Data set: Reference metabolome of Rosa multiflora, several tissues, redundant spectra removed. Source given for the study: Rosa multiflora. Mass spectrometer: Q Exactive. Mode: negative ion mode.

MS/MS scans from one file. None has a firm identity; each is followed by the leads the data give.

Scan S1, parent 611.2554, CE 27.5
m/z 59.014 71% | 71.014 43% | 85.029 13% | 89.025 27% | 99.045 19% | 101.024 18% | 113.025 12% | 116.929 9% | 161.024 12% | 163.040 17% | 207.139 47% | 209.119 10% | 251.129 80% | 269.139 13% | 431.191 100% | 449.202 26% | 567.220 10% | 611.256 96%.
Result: C26H43O16-; most likely C26H44O16 as [M-H]-. No structure assigned. Estimated probability 0.89.
Peaks: 59.014 C2H3O2-; 71.014 C3H3O2-; 85.029 C4H5O2-; 89.025 C3H5O3-; 99.045 C5H7O2-; 101.024 C4H5O3-; 113.025 C5H5O3-; 161.024 C9H5O3-; 163.040 C9H7O3-; 207.139 C13H19O2-; 209.119 C12H17O3-; 251.129 C14H19O4-; 269.139 C14H21O5-; 449.202 C20H33O11- (loss of C6H10O5); 611.256 C26H43O16- precursor

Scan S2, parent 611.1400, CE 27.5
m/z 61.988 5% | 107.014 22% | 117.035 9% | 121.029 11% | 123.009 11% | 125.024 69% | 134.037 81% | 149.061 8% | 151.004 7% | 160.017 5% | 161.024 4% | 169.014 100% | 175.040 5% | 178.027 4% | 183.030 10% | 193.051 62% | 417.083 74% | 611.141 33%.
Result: Tentative composition C30H27O14-. Estimated probability 0.87.
Peaks: 117.035 C8H5O-; 121.029 C7H5O2-; 125.024 C6H5O3-; 134.037 C8H6O2-•; 149.061 C9H9O2-; 169.014 C7H5O5-; 175.040 C10H7O3-; 183.030 C8H7O5-; 193.051 C10H9O4-; 417.083 C20H17O10- (loss of C10H10O4); 611.141 C30H27O14- precursor

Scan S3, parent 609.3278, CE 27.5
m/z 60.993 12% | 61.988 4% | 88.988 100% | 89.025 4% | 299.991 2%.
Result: Tentative composition C32H49O11-. Estimated probability 0.53.
Peaks: 60.993 CHO3-; 88.988 C2HO4-

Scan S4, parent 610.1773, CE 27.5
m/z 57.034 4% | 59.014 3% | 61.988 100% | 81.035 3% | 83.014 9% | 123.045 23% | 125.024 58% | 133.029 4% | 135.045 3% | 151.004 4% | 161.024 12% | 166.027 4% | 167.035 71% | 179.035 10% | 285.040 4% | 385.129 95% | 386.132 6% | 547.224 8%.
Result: Candidate ion formulas, none certain: C27H32NO15- 0.84. Assuming C27H32NO15-: peaks explained: 385.129 C21H21O7-, 179.035 C9H7O4-, 167.035 C8H7O4-, 161.024 C9H5O3-, 125.024 C6H5O3-, 123.045 C7H7O2-, 83.014 C4H3O2-.

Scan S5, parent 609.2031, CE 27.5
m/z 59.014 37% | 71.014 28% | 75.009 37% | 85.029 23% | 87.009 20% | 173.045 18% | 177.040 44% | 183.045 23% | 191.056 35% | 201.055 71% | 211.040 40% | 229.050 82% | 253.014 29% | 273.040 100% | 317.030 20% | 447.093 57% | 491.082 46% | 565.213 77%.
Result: Tentative composition C25H37O17-. Estimated probability 0.59.
Peaks: 59.014 C2H3O2-; 71.014 C3H3O2-; 75.009 C2H3O3-; 85.029 C4H5O2-; 87.009 C3H3O3-; 173.045 C7H9O5-; 177.040 C6H9O6-; 183.045 C12H7O2-; 191.056 C7H11O6-; 201.055 C12H9O3-; 211.040 C13H7O3-; 229.050 C13H9O4-; 273.040 C14H9O6-; 565.213 C24H37O15- (loss of CO2)

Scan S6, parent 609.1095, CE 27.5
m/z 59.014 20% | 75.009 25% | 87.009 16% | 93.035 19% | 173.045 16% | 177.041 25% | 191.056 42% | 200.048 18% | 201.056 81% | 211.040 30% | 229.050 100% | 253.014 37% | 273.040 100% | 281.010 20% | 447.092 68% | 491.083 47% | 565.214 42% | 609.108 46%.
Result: Tentative composition C26H25O17-. Estimated probability 0.59.
Peaks: 59.014 C2H3O2-; 75.009 C2H3O3-; 87.009 C3H3O3-; 93.035 C6H5O-; 173.045 C7H9O5-; 177.041 C6H9O6-; 191.056 C7H11O6-; 200.048 C12H8O3-•; 201.056 C12H9O3-; 211.040 C13H7O3-; 229.050 C13H9O4-; 273.040 C14H9O6-; 491.083 C22H19O13- (loss of C4H6O4); 609.108 C26H25O17- precursor

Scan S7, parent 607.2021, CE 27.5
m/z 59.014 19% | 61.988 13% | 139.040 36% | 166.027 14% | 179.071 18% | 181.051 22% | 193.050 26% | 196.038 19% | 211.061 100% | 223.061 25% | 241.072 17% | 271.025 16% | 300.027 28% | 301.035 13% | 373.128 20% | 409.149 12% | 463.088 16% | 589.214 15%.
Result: Small ions: 139.040 C7H7O3-, 59.014 C2H3O2-.

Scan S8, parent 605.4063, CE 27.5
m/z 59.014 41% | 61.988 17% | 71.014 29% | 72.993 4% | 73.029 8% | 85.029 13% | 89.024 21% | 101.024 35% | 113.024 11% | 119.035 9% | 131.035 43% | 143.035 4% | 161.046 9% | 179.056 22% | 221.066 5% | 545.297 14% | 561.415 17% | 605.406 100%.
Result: Tentative composition C35H57O8-. Estimated probability 0.89.
Peaks: 59.014 C2H3O2-; 71.014 C3H3O2-; 72.993 C2HO3-; 73.029 C3H5O2-; 85.029 C4H5O2-; 89.024 C3H5O3-; 101.024 C4H5O3-; 113.024 C5H5O3-; 119.035 C4H7O4-; 131.035 C5H7O4-; 143.035 C6H7O4-; 161.046 C6H9O5-; 179.056 C6H11O6-; 221.066 C8H13O7-; 605.406 C35H57O8- precursor
